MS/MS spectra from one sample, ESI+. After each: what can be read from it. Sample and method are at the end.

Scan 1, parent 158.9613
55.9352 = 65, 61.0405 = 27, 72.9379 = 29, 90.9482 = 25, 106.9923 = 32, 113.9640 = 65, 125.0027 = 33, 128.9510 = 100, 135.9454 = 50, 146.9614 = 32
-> Reads as inorganic or metal-containing ion. Confidence 0.80. Observed at 125 s.

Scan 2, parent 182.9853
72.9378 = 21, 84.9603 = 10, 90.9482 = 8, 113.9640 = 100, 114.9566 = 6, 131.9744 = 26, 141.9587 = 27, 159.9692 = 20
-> Reads as inorganic or metal-containing ion. Confidence 0.80. Observed at 127 s.

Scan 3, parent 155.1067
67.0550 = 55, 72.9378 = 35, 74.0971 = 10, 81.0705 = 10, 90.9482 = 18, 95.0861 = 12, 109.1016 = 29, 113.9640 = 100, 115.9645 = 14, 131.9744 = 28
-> Ion formula C9H15O2+; adduct and structure open. This scan alone may not settle the call. Some main peaks are unassigned, so the spectrum may be mixed. Observed at 118 s.

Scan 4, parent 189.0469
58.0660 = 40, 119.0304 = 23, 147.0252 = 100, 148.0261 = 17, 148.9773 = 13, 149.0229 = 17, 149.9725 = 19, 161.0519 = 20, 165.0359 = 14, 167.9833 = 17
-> Neutral losses: CO to 161.0519. Formula: undetermined. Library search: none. Observed at 98 s.

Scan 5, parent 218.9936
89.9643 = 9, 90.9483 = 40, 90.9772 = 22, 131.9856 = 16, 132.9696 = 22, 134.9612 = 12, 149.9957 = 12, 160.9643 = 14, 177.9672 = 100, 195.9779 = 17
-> Reads as inorganic or metal-containing ion. Confidence 0.80. Observed at 126 s.

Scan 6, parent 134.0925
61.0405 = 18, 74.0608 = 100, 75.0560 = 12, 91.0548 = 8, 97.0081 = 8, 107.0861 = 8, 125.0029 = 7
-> Likely formula C4H11N3O2 ([M+H]+, ion C4H12N3O2+). Confidence 0.75. Observed at 110 s.
Fragment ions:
- 74.0608: C3H8NO+
- 75.0560: C2H7N2O+

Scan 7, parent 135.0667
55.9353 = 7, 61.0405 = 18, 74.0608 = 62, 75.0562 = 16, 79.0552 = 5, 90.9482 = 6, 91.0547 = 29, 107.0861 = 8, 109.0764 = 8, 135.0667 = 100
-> Ion formula probably C6H7N4+. Observed at 108 s.

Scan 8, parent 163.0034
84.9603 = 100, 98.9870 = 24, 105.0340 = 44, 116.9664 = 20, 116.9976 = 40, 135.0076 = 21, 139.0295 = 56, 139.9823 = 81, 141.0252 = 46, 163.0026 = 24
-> Reads as inorganic or metal-containing ion. Confidence 0.80. Observed at 104 s.

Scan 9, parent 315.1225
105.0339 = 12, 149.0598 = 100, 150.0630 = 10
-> Ion formula probably C18H19O5+. This ion alone may not settle the call. Confidence 0.77. Observed at 127 s.
Fragment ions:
- 105.0339: C7H5O+
- 149.0598: C9H9O2+

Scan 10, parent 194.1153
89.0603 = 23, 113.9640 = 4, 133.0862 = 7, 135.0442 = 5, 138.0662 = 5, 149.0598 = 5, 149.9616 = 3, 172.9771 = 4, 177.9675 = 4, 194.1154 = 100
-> Reads as inorganic or metal-containing ion. This scan alone may not settle the call. Confidence 0.78. Observed at 131 s.

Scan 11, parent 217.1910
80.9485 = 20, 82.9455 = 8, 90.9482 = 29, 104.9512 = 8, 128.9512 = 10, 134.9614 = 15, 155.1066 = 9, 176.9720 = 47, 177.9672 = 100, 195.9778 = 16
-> Ion formula probably C11H25N2O2+. This ion alone may not settle the call. Some main peaks are unassigned, so the spectrum may be mixed. Observed at 132 s.

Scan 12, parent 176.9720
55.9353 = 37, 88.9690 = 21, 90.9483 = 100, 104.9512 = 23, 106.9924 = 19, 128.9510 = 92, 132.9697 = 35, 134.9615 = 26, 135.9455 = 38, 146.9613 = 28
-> Reads as inorganic or metal-containing ion. Confidence 0.80. Observed at 111 s.

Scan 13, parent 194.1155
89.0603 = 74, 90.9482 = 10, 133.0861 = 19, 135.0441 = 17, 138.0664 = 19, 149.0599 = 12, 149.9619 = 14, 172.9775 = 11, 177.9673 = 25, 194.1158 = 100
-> Reads as inorganic or metal-containing ion. This scan alone may not settle the call. Confidence 0.78. Observed at 110 s.

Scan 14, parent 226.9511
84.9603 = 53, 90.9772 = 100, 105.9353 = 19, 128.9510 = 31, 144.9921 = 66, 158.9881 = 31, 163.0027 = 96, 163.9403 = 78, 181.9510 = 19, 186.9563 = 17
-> Reads as inorganic or metal-containing ion. Confidence 0.80. Observed at 119 s.

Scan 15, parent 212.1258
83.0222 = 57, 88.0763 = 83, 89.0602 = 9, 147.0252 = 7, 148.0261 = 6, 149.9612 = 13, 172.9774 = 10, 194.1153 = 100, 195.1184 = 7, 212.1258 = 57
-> Likely formula C9H19NO3 ([M+Na]+, ion C9H19NNaO3+). Likely class: Carboxylic acids and derivatives. This ion alone may not settle the call. Confidence 0.88. Observed at 128 s.
Fragment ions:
- 88.0763: C4H10NO+
- 89.0602: C4H9O2+
- 194.1153: C9H17NNaO2+
- 212.1258: C9H19NNaO3+ precursor

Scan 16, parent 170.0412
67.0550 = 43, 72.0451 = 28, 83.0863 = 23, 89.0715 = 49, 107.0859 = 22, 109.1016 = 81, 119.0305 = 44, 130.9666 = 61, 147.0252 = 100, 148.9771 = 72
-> Formula: undetermined. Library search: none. Observed at 121 s.

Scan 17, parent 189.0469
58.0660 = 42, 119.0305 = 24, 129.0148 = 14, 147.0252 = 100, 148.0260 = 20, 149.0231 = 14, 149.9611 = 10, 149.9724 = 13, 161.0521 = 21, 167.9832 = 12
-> Neutral losses: CO to 161.0521. Formula: undetermined. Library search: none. Observed at 113 s.

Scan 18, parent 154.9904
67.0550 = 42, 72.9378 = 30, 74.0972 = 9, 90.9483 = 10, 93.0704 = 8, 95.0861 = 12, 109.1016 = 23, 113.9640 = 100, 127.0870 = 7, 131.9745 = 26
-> Likely iron adduct ion: FeC4H7N2O+. Confidence 0.94. Observed at 113 s.

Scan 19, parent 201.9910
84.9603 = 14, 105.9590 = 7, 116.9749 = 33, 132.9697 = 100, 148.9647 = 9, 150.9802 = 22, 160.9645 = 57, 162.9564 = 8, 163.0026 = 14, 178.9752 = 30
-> Reads as inorganic or metal-containing ion. Confidence 0.80. Observed at 98 s.

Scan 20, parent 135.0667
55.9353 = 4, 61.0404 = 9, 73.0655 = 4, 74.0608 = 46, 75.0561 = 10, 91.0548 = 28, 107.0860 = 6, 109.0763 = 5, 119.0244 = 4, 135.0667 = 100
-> Ion formula probably C6H7N4+. Observed at 132 s.

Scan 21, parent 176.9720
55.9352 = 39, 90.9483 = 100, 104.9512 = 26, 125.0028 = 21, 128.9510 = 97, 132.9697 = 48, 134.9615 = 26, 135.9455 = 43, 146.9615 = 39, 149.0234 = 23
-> Reads as inorganic or metal-containing ion. Confidence 0.80. Observed at 100 s.

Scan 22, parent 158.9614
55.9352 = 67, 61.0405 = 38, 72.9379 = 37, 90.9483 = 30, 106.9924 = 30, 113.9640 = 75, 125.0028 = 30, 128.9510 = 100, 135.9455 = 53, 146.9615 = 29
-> Reads as inorganic or metal-containing ion. Confidence 0.80. Observed at 115 s.

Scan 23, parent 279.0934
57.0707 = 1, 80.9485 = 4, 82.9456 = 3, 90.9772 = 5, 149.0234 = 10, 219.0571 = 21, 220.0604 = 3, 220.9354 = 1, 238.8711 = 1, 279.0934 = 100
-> Ion formula probably C18H16OP+. Observed at 121 s.

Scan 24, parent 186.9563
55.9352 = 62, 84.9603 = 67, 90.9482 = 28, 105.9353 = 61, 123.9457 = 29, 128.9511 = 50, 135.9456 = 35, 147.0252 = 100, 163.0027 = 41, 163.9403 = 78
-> Reads as inorganic or metal-containing ion. Confidence 0.80. Observed at 104 s.

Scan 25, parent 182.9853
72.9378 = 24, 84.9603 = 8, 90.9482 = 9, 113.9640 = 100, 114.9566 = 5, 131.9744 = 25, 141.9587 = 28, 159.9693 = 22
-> Reads as inorganic or metal-containing ion. Confidence 0.80. Observed at 106 s.

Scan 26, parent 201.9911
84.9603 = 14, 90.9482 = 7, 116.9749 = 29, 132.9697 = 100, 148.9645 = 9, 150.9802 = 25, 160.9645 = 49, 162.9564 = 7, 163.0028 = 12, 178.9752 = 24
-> Reads as inorganic or metal-containing ion. Confidence 0.80. Observed at 109 s.

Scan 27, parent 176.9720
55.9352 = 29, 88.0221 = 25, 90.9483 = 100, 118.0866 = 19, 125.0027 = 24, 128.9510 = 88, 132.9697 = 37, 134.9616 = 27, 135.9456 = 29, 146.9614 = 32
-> Reads as inorganic or metal-containing ion. Confidence 0.80. Observed at 131 s.

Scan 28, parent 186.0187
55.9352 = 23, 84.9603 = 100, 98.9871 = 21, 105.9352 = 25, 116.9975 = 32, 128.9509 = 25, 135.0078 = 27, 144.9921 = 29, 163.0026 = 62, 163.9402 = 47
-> Reads as inorganic or metal-containing ion. Confidence 0.80. Observed at 119 s.

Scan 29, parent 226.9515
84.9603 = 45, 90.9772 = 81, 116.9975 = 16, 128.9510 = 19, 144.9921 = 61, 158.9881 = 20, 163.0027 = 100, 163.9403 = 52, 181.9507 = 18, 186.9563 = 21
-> Reads as inorganic or metal-containing ion. Confidence 0.80. Observed at 129 s.

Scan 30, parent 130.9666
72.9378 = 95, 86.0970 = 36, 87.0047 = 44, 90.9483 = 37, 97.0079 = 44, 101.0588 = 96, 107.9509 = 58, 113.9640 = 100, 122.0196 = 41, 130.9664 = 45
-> Likely iron adduct ion: FeC2H5NO2+. Confidence 0.97. Observed at 119 s.

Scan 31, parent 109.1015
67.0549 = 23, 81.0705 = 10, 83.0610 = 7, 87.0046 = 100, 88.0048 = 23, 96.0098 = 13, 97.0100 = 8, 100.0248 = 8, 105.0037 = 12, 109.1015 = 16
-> Ion formula C8H13+; adduct and structure open. May be an in-source fragment. Some main peaks are unassigned, so the spectrum may be mixed. Observed at 124 s.

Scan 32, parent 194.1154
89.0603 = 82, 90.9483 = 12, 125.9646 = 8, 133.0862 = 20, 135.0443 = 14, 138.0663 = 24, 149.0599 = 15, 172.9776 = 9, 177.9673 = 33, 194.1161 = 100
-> Reads as inorganic or metal-containing ion. This scan alone may not settle the call. Confidence 0.78. Observed at 100 s.

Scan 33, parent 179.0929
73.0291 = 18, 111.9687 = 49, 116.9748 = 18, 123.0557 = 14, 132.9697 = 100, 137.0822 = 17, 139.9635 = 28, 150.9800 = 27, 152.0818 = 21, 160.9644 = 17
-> Neutral losses: HCN to 152.0818, C2H2O to 137.0822. Small ions: 152.0818 C7H10N3O+, 137.0822 C6H9N4+, 123.0557 C6H7N2O+. Formula: undetermined. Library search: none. Observed at 124 s.

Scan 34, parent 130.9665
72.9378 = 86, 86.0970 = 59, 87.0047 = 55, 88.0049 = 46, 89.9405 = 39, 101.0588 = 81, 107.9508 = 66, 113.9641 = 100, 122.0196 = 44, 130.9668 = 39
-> Likely iron adduct ion: FeC2H5NO2+. Confidence 0.97. Observed at 129 s.

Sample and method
Acquired on: Q Exactive
Study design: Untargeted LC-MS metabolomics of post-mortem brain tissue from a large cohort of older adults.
Run type: standard
Material: standard mix
Project: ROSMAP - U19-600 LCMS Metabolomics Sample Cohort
Tags: brain
